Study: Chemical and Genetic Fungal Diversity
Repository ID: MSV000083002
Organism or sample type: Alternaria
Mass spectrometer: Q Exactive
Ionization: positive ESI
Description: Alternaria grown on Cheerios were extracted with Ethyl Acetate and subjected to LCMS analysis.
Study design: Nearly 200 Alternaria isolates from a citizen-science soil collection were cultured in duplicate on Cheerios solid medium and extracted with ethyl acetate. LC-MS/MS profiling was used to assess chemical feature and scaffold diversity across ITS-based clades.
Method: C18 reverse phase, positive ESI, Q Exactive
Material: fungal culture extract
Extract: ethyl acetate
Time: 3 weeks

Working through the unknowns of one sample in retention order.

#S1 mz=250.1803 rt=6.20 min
[55.0546, 6](C4H7+ (loss of C11H17NO2)) [67.0544, 6](C5H7+ (loss of C10H17NO2)) [68.0497, 4](C4H6N+ (loss of C11H18O2)) [69.0701, 2] [70.0653, 100](C4H8N+ (loss of C11H16O2)) [71.0686, 2] [79.0543, 3] [81.0700, 6](C6H9+ (loss of C9H15NO2)) [95.0856, 2] [96.0445, 93](C5H6NO+ (loss of C10H18O))
[97.0478, 2] [97.1013, 16](C7H13+ (loss of C8H11NO2)) [107.0856, 7](C8H11+ (loss of C7H13NO2)) [125.0962, 29](C8H13O+ (loss of C7H11NO)) [126.0913, 3] [135.1169, 3] [152.0708, 3] [153.1275, 2] [180.1020, 5](C10H14NO2+ (loss of C5H10)) [181.1223, 4](C11H17O2+ (loss of C4H7N))
[232.1697, 5](C15H22NO+ (loss of H2O)) [250.1804, 94](precursor)
Identity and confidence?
Tentatively 1-(2,3-dihydro-1H-pyrrol-1-yl)-2-methyldec-8-ene-1,3-dione, CC=CCCCCC(=O)C(C)C(=O)N1C=CCC1 (C15H23NO2, [M+H]+). Class: Organooxygen compounds. Estimated probability 0.51.
Candidates for C15H23NO2 [M+H]+, with the chance of each: 1-(2,3-dihydro-1H-pyrrol-1-yl)-2-methyldec-8-ene-1,3-dione, CC=CCCCCC(=O)C(C)C(=O)N1C=CCC1 51% | something else 49%

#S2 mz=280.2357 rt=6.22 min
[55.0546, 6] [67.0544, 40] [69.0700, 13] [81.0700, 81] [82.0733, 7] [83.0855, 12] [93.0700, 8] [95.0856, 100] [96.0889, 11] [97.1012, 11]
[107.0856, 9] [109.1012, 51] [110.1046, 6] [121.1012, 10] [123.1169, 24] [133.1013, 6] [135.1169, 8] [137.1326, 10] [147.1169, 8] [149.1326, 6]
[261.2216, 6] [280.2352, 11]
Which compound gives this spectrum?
Tentative composition C18H31O2+. The selected precursor is its M+1 isotope peak. Estimated probability 0.85.

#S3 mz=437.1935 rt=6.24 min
[67.0544, 2](C5H7+) [69.0700, 2](C5H9+) [71.0857, 2](C5H11+) [81.0700, 2](C6H9+) [83.0855, 2](C6H11+) [93.0700, 1](C7H9+) [95.0491, 1](C6H7O+) [95.0856, 3](C7H11+) [99.0806, 1](C6H11O+) [107.0857, 2](C8H11+)
[109.1012, 2](C8H13+) [120.0445, 2] [121.1015, 2] [123.1167, 1](C9H15+) [165.1274, 2](C11H17O+) [283.1703, 1](C19H23O2+ (loss of C5H7NaO4)) [303.1204, 8](C15H20NaO5+ (loss of C9H10O)) [376.1904, 8] [377.2298, 6] [392.1858, 2]
[419.2588, 2] [437.1942, 100](precursor)
Identity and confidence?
C24H30NaO6+; most likely C24H30O6 as [M+Na]+. No structure assigned. A better scan would help confirm this. Estimated probability 0.91.
Candidates for C24H30O6 [M+Na]+, with the chance of each: Dimethyldibenzylidene sorbitol, Cc1ccc(C2OC3COC(c4ccc(C)c(C)c4)OC3C(C(O)CO)O2)cc1C 21% | CCc1ccc(C2OC3COC(c4ccc(CC)cc4)OC3C(C(O)CO)O2)cc1 5% | Cc1ccc(C2OC3COC(c4ccc(C)cc4C)OC3C(C(O)CO)O2)c(C)c1 4% | Cc1ccc(C2OCC(C3OC(c4ccc(C)c(C)c4)OC3C(O)CO)O2)cc1C 4% | something else 66%

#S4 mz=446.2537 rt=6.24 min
[71.0857, 21](C5H11+) [81.0700, 10](C6H9+) [85.0649, 12](C5H9O+) [95.0856, 12](C7H11+) [99.0805, 44](C6H11O+) [109.0649, 12](C7H9O+) [113.0598, 10](C6H9O2+) [132.0445, 18](C8H6NO+) [137.0599, 17](C8H9O2+) [230.1179, 12](C14H16NO2+)
[232.1334, 12](C14H18NO2+) [248.1284, 100](C14H18NO3+ (loss of C11H18O3)) [249.1314, 10] [250.1441, 10](C14H20NO3+ (loss of C11H16O3)) [258.1489, 8](C16H20NO2+ (loss of C9H16O4)) [269.1903, 15](C19H25O+ (loss of C6H11NO5)) [276.1596, 10](C16H22NO3+ (loss of C9H14O3)) [284.1283, 55](C17H18NO3+ (loss of C8H18O3)) [302.1387, 27](C17H20NO4+ (loss of C8H16O2)) [320.1493, 17](C17H22NO5+ (loss of C8H14O))
[409.2731, 12] [429.3002, 12]
Identity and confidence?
C25H36NO6+; most likely C25H35NO6 as [M+H]+. No structure assigned. Estimated probability 0.77.

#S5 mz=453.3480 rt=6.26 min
[57.0702, 4](C4H9+) [67.0544, 12](C5H7+) [69.0700, 3] [71.0857, 4](C5H11+) [81.0700, 18](C6H9+) [83.0856, 4] [85.1012, 3] [93.0700, 3] [95.0856, 19](C7H11+) [109.1013, 8](C8H13+)
[121.1013, 2] [123.1169, 6](C9H15+) [137.1327, 5](C10H17+) [173.1326, 3] [175.1231, 100](C11H15N2+) [176.1267, 7] [271.0603, 4] [279.2320, 10](C18H31O2+ (loss of C11H14N2)) [295.0603, 4] [313.2739, 31]
[317.2087, 6] [453.3528, 4](precursor)
Identity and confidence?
Tentative composition C29H45N2O2+. A better scan would help confirm this. Estimated probability 0.80.

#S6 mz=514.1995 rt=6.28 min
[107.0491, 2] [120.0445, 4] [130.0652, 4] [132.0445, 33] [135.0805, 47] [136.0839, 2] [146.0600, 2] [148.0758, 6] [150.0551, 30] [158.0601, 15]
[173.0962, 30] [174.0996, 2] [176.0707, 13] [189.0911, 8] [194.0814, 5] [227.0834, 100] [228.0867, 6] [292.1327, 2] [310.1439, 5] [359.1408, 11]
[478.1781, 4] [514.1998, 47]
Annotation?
By mass alone: 135.0805 C9H11O+. Formula candidates: C27H33NO7P+ (96% of fragment height). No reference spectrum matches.

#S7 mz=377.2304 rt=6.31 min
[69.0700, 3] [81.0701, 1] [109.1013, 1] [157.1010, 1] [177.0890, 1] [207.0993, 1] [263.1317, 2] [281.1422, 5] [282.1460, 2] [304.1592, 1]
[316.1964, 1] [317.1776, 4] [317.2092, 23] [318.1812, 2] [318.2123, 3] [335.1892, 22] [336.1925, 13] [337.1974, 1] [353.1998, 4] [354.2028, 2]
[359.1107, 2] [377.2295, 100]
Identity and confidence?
Ion formula C20H34NaO5+; adduct and structure open. A better scan would help confirm this.

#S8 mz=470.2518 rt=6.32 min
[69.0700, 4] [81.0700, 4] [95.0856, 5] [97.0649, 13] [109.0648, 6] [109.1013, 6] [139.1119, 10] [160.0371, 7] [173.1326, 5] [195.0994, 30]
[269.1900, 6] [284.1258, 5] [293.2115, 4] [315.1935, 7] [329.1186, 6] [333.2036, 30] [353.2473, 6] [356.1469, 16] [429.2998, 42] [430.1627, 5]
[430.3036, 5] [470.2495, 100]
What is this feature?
By mass alone: 173.1326 C13H17+, 139.1119 C9H15O+, 109.1013 C8H13+, 109.0648 C7H9O+, 97.0649 C6H9O+, 95.0856 C7H11+, 81.0700 C6H9+, 69.0700 C5H9+. No confident formula. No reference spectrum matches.
